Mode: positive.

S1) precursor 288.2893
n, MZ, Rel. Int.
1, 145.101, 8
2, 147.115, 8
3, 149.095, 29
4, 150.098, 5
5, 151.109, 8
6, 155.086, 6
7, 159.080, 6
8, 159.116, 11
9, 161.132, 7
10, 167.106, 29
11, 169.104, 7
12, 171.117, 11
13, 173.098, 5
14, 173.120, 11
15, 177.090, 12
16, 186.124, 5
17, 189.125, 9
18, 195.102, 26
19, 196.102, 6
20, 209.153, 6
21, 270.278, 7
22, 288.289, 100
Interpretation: Best ion formula, uncertain: C17H38NO2+. Elutes at 452 s.

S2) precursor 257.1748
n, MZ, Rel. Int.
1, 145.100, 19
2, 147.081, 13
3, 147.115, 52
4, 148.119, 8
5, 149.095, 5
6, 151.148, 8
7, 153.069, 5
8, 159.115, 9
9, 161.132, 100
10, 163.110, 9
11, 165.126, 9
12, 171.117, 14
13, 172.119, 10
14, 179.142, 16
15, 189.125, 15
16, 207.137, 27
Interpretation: Best ion formula, uncertain: C14H25O4+. The call may need more than this one scan. Elutes at 476 s.

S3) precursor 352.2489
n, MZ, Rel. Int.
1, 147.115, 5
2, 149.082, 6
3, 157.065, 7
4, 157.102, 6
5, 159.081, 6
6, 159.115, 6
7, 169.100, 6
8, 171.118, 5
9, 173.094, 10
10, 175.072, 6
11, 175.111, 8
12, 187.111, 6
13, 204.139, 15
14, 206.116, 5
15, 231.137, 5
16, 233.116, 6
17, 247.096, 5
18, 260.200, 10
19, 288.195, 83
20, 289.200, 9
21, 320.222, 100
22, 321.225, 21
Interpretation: Mass differences fit CH4O to 320.222. Ranked ion formulas (unconfirmed): C20H34NO4+ 0.70. Under C20H34NO4+: fragment formulas: 320.222 C19H30NO3+, 288.195 C18H26NO2+, 204.139 C13H18NO+, 171.118 C13H15+, 159.081 C11H11O+, 157.102 C12H13+, 157.065 C11H9O+, 149.082 C6H13O4+. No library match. Elutes at 394 s.

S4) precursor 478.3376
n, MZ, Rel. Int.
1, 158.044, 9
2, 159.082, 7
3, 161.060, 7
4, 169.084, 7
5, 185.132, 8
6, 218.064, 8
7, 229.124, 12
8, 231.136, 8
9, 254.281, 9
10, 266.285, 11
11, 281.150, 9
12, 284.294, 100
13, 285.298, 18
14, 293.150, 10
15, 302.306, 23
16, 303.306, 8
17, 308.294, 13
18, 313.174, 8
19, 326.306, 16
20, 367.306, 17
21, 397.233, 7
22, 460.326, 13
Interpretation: Best ion formula, uncertain: C24H48NO8+. Elutes at 504 s.
Annotated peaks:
  460.326 C24H46NO7+ (H2O lost)
  326.306 C20H40NO2+ (C4H8O6 lost)
  308.294 C20H38NO+ (C4H10O7 lost)
  303.306 C22H39+ (C2H9NO8 lost)
  302.306 C18H40NO2+ (C6H8O6 lost)
  284.294 C18H38NO+ (C6H10O7 lost)
  266.285 C18H36N+
  185.132 C14H17+
  161.060 C10H9O2+

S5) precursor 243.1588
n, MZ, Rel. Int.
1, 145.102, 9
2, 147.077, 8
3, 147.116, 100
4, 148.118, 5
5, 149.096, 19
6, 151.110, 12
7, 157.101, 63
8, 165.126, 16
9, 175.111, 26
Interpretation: Composition C13H23O4+; not identified further. This scan alone may not settle the call. Elutes at 455 s.
Annotated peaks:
  157.101 C12H13+ (CH10O4 lost)
  149.096 C10H13O+ (C3H10O3 lost)
  147.116 C11H15+ (C2H8O4 lost)
  145.102 C11H13+ (C2H10O4 lost)

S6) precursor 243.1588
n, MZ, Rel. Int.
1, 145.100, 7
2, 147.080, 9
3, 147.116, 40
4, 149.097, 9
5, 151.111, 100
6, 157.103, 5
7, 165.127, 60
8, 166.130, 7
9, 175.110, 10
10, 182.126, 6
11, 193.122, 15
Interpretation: Ion C13H23O4+, likely [M+H]+ of C13H22O4; structure open. Elutes at 448 s.
Annotated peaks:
  193.122 C12H17O2+ (CH6O2 lost)
  165.127 C11H17O+ (C2H6O3 lost)
  151.111 C10H15O+ (C3H8O3 lost)
  149.097 C10H13O+ (C3H10O3 lost)
  147.080 C10H11O+ (C3H12O3 lost)

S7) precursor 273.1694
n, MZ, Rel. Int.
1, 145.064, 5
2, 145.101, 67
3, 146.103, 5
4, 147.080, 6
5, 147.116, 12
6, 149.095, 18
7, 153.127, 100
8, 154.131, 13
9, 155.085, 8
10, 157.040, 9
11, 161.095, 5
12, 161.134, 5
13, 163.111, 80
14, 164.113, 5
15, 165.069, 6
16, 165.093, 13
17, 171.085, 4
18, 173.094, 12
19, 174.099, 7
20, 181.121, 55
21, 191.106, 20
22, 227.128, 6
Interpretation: Ranked ion formulas (unconfirmed): C14H25O5+ 0.57. Top candidate: [M+H]+ of C14H24O5. Under C14H25O5+: peaks explained: 227.128 C12H19O4+, 191.106 C12H15O2+, 181.121 C11H17O2+, 163.111 C11H15O+, 155.085 C12H11+, 153.127 C10H17O+, 149.095 C10H13O+, 147.116 C11H15+, 145.101 C11H13+, 145.064 C10H9O+. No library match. Elutes at 469 s.

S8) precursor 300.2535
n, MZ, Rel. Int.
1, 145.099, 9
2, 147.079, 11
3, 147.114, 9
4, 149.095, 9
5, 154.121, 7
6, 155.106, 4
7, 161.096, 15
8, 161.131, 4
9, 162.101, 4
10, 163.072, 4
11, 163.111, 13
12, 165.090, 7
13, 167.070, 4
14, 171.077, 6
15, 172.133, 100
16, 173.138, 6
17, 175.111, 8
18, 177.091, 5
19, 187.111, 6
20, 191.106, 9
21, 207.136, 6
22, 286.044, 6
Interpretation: Ion C17H34NO3+, likely [M+H]+ of C17H33NO3; structure open. Elutes at 386 s.
Annotated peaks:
  172.133 C9H18NO2+ (C8H16O lost)
  165.090 C10H13O2+ (C7H21NO lost)
  163.111 C11H15O+ (C6H19NO2 lost)
  161.096 C11H13O+ (C6H21NO2 lost)
  149.095 C10H13O+ (C7H21NO2 lost)

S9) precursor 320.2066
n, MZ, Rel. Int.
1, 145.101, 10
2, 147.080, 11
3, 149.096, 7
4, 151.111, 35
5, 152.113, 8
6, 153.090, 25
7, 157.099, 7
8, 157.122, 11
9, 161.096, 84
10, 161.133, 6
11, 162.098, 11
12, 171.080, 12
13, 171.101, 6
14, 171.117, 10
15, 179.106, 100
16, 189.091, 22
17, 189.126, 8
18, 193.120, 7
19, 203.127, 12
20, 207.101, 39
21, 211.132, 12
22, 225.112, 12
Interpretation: Fragments with one fitting formula: 161.133 C12H17+. Formula: undetermined. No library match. Elutes at 462 s.

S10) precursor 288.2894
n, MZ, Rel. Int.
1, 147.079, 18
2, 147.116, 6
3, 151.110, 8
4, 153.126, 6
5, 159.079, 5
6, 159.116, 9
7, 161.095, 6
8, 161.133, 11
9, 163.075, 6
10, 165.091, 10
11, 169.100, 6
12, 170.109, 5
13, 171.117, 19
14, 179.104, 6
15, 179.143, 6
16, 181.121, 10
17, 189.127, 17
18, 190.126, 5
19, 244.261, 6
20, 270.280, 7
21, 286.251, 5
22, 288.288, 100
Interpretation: Best ion formula, uncertain: C17H38NO2+. Elutes at 463 s.

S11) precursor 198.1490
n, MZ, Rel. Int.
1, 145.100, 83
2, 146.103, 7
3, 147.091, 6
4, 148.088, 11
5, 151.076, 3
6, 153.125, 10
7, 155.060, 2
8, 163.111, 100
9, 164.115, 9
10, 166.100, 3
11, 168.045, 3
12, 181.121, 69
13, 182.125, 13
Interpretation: Best ion formula, uncertain: C11H20NO2+. The call may need more than this one scan. Elutes at 398 s.
Structure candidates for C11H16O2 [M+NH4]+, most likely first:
  Dihydroactinidiolide, CC1(C)CCCC2(C)OC(=O)C=C12 0.18
  none of these 0.82
Annotated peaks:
  163.111 C11H15O+ (H2O + NH3 lost)
  148.088 C10H12O+•
  145.100 C11H13+ (2 H2O + NH3 lost)

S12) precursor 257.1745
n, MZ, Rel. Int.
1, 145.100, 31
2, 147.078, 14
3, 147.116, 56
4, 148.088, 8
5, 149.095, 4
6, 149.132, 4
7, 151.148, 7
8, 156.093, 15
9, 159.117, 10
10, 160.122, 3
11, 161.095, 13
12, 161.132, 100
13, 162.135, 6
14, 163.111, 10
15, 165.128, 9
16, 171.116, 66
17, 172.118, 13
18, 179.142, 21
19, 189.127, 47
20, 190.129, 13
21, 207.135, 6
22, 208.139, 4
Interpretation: Best ion formula, uncertain: C14H25O4+. The call may need more than this one scan. Elutes at 499 s.

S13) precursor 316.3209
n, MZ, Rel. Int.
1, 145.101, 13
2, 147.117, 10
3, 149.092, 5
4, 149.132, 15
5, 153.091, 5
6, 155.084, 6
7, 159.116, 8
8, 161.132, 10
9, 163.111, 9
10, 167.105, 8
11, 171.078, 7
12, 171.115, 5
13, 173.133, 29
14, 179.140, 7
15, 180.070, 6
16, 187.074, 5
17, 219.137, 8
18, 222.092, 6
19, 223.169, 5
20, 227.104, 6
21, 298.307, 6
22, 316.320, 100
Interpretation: Best ion formula, uncertain: C19H42NO2+. Elutes at 514 s.

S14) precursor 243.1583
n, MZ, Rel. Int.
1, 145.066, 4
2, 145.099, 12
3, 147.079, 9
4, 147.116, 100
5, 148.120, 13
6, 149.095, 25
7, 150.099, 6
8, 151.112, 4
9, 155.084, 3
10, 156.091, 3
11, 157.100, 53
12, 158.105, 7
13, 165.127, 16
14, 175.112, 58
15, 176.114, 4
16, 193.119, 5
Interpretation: Composition C13H23O4+; not identified further. This scan alone may not settle the call. Elutes at 452 s.
Annotated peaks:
  175.112 C12H15O+ (CH8O3 lost)
  165.127 C11H17O+ (C2H6O3 lost)
  151.112 C10H15O+ (C3H8O3 lost)
  149.095 C10H13O+ (C3H10O3 lost)
  147.116 C11H15+ (C2H8O4 lost)

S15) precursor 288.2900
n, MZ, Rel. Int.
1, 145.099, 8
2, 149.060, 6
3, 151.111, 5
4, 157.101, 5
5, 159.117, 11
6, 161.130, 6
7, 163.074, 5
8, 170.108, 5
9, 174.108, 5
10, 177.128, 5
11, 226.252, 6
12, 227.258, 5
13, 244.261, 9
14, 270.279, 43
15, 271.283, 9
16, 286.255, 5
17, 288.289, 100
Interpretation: Best ion formula, uncertain: C17H38NO2+. The call may need more than this one scan. Elutes at 484 s.

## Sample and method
Source given for the study: environmental samples
Extract: PPL solid-phase extraction
Method: laboratory 10
Material: algae extract 45% in marine DOM
Project: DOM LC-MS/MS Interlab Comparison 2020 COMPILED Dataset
